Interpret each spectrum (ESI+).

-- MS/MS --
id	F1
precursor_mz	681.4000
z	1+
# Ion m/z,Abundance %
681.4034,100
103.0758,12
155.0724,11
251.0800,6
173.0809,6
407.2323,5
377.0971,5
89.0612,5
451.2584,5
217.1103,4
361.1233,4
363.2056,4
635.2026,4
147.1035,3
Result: Tentative composition C31H62NaO14+. Another ion of the same compound would help confirm this. Observed at 4.2 min.

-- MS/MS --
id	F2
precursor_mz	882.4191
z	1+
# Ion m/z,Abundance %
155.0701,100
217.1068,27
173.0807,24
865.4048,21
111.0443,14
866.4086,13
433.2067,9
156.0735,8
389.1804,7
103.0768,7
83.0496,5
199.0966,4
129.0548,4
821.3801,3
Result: Small ions: 111.0443 C6H7O2+, 83.0496 C5H7O+. No confident formula. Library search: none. Observed at 6.0 min.

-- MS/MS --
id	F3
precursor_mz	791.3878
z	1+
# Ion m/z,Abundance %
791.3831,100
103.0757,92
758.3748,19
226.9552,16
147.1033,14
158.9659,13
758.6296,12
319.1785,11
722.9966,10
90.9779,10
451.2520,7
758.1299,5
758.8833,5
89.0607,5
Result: Small ions: 103.0757 C5H11O2+, 89.0607 C4H9O2+. No confident formula. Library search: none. Observed at 10.8 min.

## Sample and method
Organism or sample type: Homo sapiens
MS platform: Q Exactive
Preparation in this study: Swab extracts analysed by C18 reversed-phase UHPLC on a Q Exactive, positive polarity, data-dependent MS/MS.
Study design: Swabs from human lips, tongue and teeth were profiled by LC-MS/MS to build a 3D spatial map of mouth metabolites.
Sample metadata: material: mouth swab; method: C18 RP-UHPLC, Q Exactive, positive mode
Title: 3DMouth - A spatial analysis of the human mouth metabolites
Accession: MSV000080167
